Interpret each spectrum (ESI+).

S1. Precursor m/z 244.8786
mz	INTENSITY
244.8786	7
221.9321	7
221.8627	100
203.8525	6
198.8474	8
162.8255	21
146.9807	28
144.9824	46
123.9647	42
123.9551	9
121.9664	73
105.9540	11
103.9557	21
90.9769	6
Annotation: Likely inorganic or metal-containing ion. Estimated probability 0.80.

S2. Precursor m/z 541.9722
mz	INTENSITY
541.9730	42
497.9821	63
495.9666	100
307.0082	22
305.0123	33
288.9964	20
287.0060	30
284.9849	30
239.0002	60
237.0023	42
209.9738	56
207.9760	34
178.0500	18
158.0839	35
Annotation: Precursor loses CO2 to 497.9821, CH2O2 to 495.9666.

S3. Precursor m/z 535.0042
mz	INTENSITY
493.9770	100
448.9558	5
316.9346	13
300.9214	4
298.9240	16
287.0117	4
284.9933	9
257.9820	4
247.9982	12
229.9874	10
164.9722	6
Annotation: Likely inorganic or metal-containing ion. Estimated probability 0.80.

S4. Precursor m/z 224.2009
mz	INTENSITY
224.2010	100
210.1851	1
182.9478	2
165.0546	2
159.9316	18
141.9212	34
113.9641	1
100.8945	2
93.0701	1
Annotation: Tentative composition C14H26NO+. The call may need more than this one scan.

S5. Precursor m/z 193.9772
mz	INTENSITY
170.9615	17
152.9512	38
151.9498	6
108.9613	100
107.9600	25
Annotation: Likely inorganic or metal-containing ion. Estimated probability 0.80.

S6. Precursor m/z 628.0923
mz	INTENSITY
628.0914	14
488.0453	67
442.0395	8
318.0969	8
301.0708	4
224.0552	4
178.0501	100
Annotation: Ranked ion formulas (unconfirmed): C28H27BrN3O9+ 0.10.

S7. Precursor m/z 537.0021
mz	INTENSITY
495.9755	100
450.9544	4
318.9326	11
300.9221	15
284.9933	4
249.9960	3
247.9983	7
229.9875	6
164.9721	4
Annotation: Likely inorganic or metal-containing ion. Estimated probability 0.80.

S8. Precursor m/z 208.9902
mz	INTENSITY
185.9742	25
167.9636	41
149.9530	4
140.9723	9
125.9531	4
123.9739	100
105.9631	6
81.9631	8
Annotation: Likely inorganic or metal-containing ion. Estimated probability 0.80.

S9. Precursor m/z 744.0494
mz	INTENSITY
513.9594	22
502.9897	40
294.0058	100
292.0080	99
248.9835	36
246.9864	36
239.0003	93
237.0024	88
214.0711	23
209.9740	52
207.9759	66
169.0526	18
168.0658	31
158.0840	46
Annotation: Unassigned.

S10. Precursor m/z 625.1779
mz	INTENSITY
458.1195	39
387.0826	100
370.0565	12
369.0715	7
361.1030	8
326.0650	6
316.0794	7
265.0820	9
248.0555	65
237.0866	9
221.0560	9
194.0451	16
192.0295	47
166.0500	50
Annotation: Ranked ion formulas (unconfirmed): C29H29N4O12+ 0.16.

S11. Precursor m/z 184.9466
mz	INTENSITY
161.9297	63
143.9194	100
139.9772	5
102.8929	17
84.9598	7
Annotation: Likely inorganic or metal-containing ion. Estimated probability 0.80.

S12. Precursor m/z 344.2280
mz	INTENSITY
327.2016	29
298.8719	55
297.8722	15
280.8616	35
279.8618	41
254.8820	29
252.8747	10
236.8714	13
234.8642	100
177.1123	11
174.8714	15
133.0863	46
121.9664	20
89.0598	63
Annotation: Precursor loses NH3 to 327.2016. Tentative composition C14H34NO8+. Some main peaks are unassigned, so the spectrum may be mixed.

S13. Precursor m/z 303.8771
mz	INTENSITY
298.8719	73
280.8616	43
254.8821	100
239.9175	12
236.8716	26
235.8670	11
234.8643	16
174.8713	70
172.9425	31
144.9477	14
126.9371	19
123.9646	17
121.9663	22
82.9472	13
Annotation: Likely inorganic or metal-containing ion. Estimated probability 0.80.

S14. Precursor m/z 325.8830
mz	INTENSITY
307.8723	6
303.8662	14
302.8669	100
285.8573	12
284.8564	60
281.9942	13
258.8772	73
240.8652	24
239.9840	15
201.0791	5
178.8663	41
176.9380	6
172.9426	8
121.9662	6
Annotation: Likely inorganic or metal-containing ion. Estimated probability 0.80.

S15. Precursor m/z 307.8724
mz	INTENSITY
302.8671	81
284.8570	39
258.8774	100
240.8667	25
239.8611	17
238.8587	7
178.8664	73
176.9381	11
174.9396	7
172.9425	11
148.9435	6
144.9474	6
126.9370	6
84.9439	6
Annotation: Likely inorganic or metal-containing ion. Estimated probability 0.80.

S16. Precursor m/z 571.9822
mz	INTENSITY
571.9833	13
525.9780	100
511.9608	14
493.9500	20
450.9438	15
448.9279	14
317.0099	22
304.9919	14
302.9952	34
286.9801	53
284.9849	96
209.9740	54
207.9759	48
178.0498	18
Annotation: Likely inorganic or metal-containing ion. Estimated probability 0.80.

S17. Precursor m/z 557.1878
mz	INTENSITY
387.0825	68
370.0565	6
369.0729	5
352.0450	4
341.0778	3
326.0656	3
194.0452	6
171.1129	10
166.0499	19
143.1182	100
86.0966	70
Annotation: Ion C26H29N4O10+, likely [M+H]+ of C26H28N4O10; structure open. Class: Carboxylic acids and derivatives. Estimated probability 0.83.

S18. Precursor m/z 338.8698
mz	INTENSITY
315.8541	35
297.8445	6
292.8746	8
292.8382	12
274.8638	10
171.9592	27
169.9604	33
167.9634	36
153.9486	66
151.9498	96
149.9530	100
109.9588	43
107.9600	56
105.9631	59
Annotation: Likely inorganic or metal-containing ion. Estimated probability 0.80.

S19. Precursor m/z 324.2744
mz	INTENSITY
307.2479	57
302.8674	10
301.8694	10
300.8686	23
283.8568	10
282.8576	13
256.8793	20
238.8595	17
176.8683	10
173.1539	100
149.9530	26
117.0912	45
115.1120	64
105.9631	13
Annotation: Precursor loses NH3 to 307.2479.

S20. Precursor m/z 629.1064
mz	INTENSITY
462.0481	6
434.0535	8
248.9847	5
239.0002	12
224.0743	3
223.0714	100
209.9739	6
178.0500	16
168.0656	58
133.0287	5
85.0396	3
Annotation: Tentative composition C28H28BrN4O8+. What was isolated is the M+2 isotope of that ion. Estimated probability 0.63.

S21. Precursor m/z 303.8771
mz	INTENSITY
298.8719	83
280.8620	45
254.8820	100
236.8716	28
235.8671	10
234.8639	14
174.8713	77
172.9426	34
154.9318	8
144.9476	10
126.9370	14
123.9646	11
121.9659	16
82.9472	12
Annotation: Likely inorganic or metal-containing ion. Estimated probability 0.80.

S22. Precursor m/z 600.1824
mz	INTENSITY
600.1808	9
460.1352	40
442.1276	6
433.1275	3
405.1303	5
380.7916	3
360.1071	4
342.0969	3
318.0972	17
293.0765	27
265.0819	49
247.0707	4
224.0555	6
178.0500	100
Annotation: Ranked ion formulas (unconfirmed): C28H30N3O12+ 0.34.

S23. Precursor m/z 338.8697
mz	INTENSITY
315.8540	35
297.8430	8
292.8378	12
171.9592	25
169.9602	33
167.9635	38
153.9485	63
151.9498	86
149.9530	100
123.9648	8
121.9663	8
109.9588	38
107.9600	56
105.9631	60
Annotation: Likely inorganic or metal-containing ion. Estimated probability 0.80.

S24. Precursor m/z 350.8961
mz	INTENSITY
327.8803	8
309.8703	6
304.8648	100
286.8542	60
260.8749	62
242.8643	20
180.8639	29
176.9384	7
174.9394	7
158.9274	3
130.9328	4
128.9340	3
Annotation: Likely inorganic or metal-containing ion. Estimated probability 0.80.

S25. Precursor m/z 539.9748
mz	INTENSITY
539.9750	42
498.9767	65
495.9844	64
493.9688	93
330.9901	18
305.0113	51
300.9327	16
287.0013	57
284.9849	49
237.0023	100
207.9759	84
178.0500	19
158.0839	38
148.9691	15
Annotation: Precursor loses CO2 to 495.9844, CH2O2 to 493.9688.

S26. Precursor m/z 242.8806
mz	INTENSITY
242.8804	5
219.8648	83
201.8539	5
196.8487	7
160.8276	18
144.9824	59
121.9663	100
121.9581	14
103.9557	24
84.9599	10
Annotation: Likely inorganic or metal-containing ion. Estimated probability 0.80.

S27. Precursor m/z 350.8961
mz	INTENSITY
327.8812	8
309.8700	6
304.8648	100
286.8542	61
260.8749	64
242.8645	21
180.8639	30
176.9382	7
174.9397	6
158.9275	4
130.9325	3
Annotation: Likely inorganic or metal-containing ion. Estimated probability 0.80.

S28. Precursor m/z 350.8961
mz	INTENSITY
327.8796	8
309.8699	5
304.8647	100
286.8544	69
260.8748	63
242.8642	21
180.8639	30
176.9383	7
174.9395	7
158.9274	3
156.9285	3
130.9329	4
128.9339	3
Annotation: Likely inorganic or metal-containing ion. Estimated probability 0.80.

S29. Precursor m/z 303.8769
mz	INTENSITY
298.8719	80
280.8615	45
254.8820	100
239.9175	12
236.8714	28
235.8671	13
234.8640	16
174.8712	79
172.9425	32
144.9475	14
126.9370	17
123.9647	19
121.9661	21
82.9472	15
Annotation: Likely inorganic or metal-containing ion. Estimated probability 0.80.

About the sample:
Instrument: Q Exactive
Study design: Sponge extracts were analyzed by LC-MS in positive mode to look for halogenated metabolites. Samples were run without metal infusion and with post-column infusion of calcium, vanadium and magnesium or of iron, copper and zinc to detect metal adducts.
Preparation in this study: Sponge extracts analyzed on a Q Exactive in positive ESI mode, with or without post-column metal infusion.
Sample: method: positive mode, Fe/Cu/Zn infusion; material: sponge extract
Title: 06102022 QE pos-mode
Repository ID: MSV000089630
